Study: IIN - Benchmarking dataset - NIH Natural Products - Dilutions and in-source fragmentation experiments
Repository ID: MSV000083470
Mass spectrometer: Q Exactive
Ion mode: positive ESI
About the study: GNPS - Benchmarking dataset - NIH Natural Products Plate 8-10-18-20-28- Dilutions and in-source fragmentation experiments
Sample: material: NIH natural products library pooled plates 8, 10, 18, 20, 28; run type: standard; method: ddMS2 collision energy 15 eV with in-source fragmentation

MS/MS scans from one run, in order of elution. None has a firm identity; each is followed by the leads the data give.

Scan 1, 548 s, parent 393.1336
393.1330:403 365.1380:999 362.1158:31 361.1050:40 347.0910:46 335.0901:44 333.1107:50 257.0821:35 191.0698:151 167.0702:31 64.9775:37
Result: Likely formula C23H22O7 ([M+H-H2O]+, ion C23H21O6+). Class: Isoflavonoids.
Assigned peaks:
- 191.0698 = C11H11O3+
- 347.0910 = C21H15O5+ (C2H6O lost)
- 365.1380 = C22H21O5+ (CO lost)
- 393.1330 = C23H21O6+ (precursor)
Possible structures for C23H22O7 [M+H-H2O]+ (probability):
- Sarcolobine, COc1cc2c(cc1OC)C1(O)C(=O)c3ccc4c(c3OC1CO2)C1C(O4)C1(C)C (0.15)
- [IIN-based: Match], C=C(C)C1Cc2c(ccc3c2OC2COc4cc(OC)c(OC)cc4C2(O)C3=O)O1 (0.11)
- not listed (0.74)

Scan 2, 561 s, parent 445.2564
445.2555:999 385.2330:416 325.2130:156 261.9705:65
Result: Likely formula C24H38O6 ([M+Na]+, ion C24H38NaO6+).

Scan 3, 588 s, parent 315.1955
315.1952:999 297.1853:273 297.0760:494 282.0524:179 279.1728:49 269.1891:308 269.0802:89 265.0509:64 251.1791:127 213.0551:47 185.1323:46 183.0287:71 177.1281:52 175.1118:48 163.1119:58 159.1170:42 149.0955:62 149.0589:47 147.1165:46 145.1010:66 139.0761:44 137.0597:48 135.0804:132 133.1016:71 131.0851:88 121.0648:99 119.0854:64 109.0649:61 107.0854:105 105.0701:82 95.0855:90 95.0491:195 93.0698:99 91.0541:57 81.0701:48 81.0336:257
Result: The ion is C20H27O3+.
Assigned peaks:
- 81.0336 = C5H5O+
- 81.0701 = C6H9+
- 91.0541 = C7H7+
- 93.0698 = C7H9+
- 95.0491 = C6H7O+
- 95.0855 = C7H11+
- 105.0701 = C8H9+
- 107.0854 = C8H11+
- 109.0649 = C7H9O+
- 119.0854 = C9H11+ (C11H16O3 lost)
- 121.0648 = C8H9O+ (C12H18O2 lost)
- 131.0851 = C10H11+ (C10H16O3 lost)
- 133.1016 = C10H13+ (C10H14O3 lost)
- 135.0804 = C9H11O+ (C11H16O2 lost)
- 137.0597 = C8H9O2+ (C12H18O lost)
- 139.0761 = C8H11O2+ (C12H16O lost)
- 145.1010 = C11H13+ (C9H14O3 lost)
- 147.1165 = C11H15+ (C9H12O3 lost)
- 149.0589 = C9H9O2+ (C11H18O lost)
- 149.0955 = C10H13O+ (C10H14O2 lost)
- 159.1170 = C12H15+ (C8H12O3 lost)
- 163.1119 = C11H15O+ (C9H12O2 lost)
- 175.1118 = C12H15O+ (C8H12O2 lost)
- 177.1281 = C12H17O+ (C8H10O2 lost)
- 185.1323 = C14H17+ (C6H10O3 lost)
- 251.1791 = C19H23+ (CH2O2 + H2O lost)
- 269.1891 = C19H25O+ (CH2O2 lost)
- 297.1853 = C20H25O2+ (H2O lost)
- 315.1952 = C20H27O3+ (precursor)

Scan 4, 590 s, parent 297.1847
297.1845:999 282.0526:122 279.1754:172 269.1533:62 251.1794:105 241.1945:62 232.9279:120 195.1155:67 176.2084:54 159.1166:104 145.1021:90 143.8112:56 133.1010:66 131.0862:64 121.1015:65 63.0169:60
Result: The ion is C20H25O2+.

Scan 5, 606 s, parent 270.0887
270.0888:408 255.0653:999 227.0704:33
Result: Tentative composition C17H13NNaO+.
Assigned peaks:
- 255.0653 = C16H10NNaO+•
- 270.0888 = C17H13NNaO+ (precursor)

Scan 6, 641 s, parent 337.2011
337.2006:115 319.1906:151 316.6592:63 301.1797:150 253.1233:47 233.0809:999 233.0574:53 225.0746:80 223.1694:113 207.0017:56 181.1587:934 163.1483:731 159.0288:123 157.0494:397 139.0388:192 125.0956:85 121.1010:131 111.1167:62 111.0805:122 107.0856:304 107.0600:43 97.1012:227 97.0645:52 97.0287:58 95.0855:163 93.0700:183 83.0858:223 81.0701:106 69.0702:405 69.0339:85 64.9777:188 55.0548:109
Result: The ion is C19H29O5+.
Assigned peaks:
- 55.0548 = C4H7+
- 69.0339 = C4H5O+
- 69.0702 = C5H9+
- 81.0701 = C6H9+
- 83.0858 = C6H11+
- 93.0700 = C7H9+
- 95.0855 = C7H11+
- 97.0287 = C5H5O2+
- 97.0645 = C6H9O+
- 97.1012 = C7H13+
- 107.0856 = C8H11+
- 111.0805 = C7H11O+
- 111.1167 = C8H15+
- 121.1010 = C9H13+
- 125.0956 = C8H13O+
- 139.0388 = C7H7O3+ (C12H22O2 lost)
- 157.0494 = C7H9O4+ (C12H20O lost)
- 159.0288 = C6H7O5+ (C13H22 lost)
- 163.1483 = C12H19+ (C7H10O5 lost)
- 181.1587 = C12H21O+ (C7H8O4 lost)
- 223.1694 = C14H23O2+ (C5H6O3 lost)
- 301.1797 = C19H25O3+ (2 H2O lost)
- 319.1906 = C19H27O4+ (H2O lost)
- 337.2006 = C19H29O5+ (precursor)

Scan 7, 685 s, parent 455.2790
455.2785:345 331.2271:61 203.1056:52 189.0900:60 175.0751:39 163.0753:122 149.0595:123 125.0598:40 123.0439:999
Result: Likely formula C28H38O5 ([M+H]+, ion C28H39O5+).
Assigned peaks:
- 123.0439 = C7H7O2+
- 125.0598 = C7H9O2+
- 149.0595 = C9H9O2+
- 163.0753 = C10H11O2+
- 189.0900 = C12H13O2+
- 203.1056 = C13H15O2+
- 331.2271 = C21H31O3+ (C7H8O2 lost)
- 455.2785 = C28H39O5+ (precursor)
Possible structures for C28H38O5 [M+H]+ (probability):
- O=C(CCCC=CCCCCCCCCCc1cc(O)cc(O)c1)Cc1cc(O)cc(O)c1 (in silico) (0.08)
- COc1cc(O)cc(C(=O)CCCCCCCCC=CCCCCc2cc(O)cc(O)c2)c1 (in silico) (0.05)
- not listed (0.87)

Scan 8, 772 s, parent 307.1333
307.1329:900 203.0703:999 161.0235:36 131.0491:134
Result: Likely lonchocarpin, CC1(C)C=Cc2c(ccc(C(=O)C=Cc3ccccc3)c2O)O1 or a close isomer (C20H18O3, [M+H]+).
Assigned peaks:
- 131.0491 = C9H7O+ (C11H12O2 lost)
- 203.0703 = C12H11O3+ (C8H8 lost)
- 307.1329 = C20H19O3+ (precursor)
Possible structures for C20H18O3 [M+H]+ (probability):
- lonchocarpin, CC1(C)C=Cc2c(ccc(C(=O)C=Cc3ccccc3)c2O)O1 (0.20)
- not listed (0.80)

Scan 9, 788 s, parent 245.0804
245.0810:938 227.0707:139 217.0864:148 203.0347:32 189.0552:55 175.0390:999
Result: Likely formula C14H12O4 ([M+H]+, ion C14H13O4+).
Assigned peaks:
- 175.0390 = C10H7O3+ (C4H6O lost)
- 189.0552 = C11H9O3+ (C3H4O lost)
- 217.0864 = C13H13O3+ (CO lost)
- 227.0707 = C14H11O3+ (H2O lost)
- 245.0810 = C14H13O4+ (precursor)

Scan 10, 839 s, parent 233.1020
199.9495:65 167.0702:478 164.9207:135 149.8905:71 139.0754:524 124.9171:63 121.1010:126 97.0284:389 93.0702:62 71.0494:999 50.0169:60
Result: Tentative composition C10H17O6+. This spectrum alone may not be enough to confirm it.
Assigned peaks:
- 71.0494 = C4H7O+ (C6H10O5 lost)
- 93.0702 = C7H9+ (C3H8O6 lost)
- 97.0284 = C5H5O2+ (C5H12O4 lost)
- 121.1010 = C9H13+ (CH4O6 lost)
- 139.0754 = C8H11O2+ (C2H6O4 lost)
- 167.0702 = C9H11O3+ (CH6O3 lost)

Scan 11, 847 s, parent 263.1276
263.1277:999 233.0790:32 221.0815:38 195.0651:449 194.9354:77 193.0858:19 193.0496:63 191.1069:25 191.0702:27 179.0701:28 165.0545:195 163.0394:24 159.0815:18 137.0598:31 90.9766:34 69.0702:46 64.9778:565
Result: The ion is C15H19O4+.
Assigned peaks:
- 69.0702 = C5H9+ (C10H10O4 lost)
- 137.0598 = C8H9O2+ (C7H10O2 lost)
- 163.0394 = C9H7O3+ (C6H12O lost)
- 165.0545 = C9H9O3+ (C6H10O lost)
- 179.0701 = C10H11O3+ (C5H8O lost)
- 191.0702 = C11H11O3+ (C4H8O lost)
- 191.1069 = C12H15O2+ (C3H4O2 lost)
- 193.0496 = C10H9O4+ (C5H10 lost)
- 195.0651 = C10H11O4+ (C5H8 lost)
- 221.0815 = C12H13O4+ (C3H6 lost)
- 263.1277 = C15H19O4+ (precursor)
Possible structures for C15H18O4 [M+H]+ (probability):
- 3-Deoxyzinnolide, COc1c(C)c(OCC=C(C)C)cc2c1COC2=O (0.15)
- not listed (0.85)

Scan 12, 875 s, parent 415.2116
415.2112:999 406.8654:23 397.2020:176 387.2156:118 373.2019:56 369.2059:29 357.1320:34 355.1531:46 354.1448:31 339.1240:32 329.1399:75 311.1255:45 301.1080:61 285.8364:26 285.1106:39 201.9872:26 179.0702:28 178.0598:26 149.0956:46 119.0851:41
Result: The ion is C24H31O6+.

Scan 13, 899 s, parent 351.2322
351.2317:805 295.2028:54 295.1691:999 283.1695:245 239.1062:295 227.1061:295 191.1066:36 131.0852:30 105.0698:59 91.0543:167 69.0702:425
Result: Tentatively CC(C)=CCc1c(O)cc(CCc2ccccc2)c(CC=C(C)C)c1O or a related isomer (C24H30O2, [M+H]+).
Assigned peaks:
- 69.0702 = C5H9+
- 91.0543 = C7H7+
- 105.0698 = C8H9+
- 227.1061 = C15H15O2+ (C9H16 lost)
- 239.1062 = C16H15O2+ (C8H16 lost)
- 283.1695 = C19H23O2+ (C5H8 lost)
- 295.1691 = C20H23O2+ (C4H8 lost)
- 351.2317 = C24H31O2+ (precursor)
Possible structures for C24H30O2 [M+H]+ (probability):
- CC(C)=CCc1c(O)cc(CCc2ccccc2)c(CC=C(C)C)c1O (0.24)
- not listed (0.76)

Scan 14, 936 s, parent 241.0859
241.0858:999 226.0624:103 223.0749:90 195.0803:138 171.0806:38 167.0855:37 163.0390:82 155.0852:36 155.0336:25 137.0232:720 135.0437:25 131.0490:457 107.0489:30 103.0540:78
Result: Likely 7-Hydroxyflavanone, O=C1CC(c2ccccc2)Oc2cc(O)ccc21 or a close isomer (C15H12O3, [M+H]+).
Assigned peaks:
- 103.0540 = C8H7+ (C7H6O3 lost)
- 107.0489 = C7H7O+ (C8H6O2 lost)
- 131.0490 = C9H7O+ (C6H6O2 lost)
- 137.0232 = C7H5O3+ (C8H8 lost)
- 155.0852 = C12H11+ (C3H2O3 lost)
- 163.0390 = C9H7O3+ (C6H6 lost)
- 167.0855 = C13H11+ (C2H2O3 lost)
- 171.0806 = C12H11O+ (C3H2O2 lost)
- 195.0803 = C14H11O+ (CH2O2 lost)
- 223.0749 = C15H11O2+ (H2O lost)
- 226.0624 = C14H10O3+•
- 241.0858 = C15H13O3+ (precursor)
Possible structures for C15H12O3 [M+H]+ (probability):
- 7-Hydroxyflavanone, O=C1CC(c2ccccc2)Oc2cc(O)ccc21 (0.19)
- 6-Hydroxyflavanone, O=C1CC(c2ccccc2)Oc2ccc(O)cc21 (0.12)
- 2',4'-Dihydroxychalcone, O=C(C=Cc1ccccc1)c1ccc(O)cc1O (0.08)
- not listed (0.61)

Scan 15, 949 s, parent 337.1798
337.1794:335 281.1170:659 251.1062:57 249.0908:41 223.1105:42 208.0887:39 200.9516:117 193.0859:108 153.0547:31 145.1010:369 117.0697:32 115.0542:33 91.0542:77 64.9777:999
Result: Tentative composition C22H25O3+.
Assigned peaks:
- 91.0542 = C7H7+
- 145.1010 = C11H13+ (C11H12O3 lost)
- 193.0859 = C11H13O3+ (C11H12 lost)
- 249.0908 = C17H13O2+ (C5H12O lost)
- 251.1062 = C17H15O2+ (C5H10O lost)
- 281.1170 = C18H17O3+ (C4H8 lost)
- 337.1794 = C22H25O3+ (precursor)
Possible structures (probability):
- Tephrowatsin A, COc1cc(OC)c2c(c1CC=C(C)C)OC(c1ccccc1)CC2O as [M+H-H2O]+ (0.09)
- Tephrowatsin B, COc1cc(OC)c(CC=C(C)C)c2c1C=CC(c1ccccc1)O2 as [M+H]+ (0.04)
- not listed (0.87)

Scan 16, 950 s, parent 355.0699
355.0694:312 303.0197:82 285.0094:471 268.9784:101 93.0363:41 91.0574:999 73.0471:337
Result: Likely siloxane background ion.

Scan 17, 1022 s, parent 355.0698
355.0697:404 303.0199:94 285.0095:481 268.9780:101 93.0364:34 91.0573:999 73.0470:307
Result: Likely siloxane background ion.
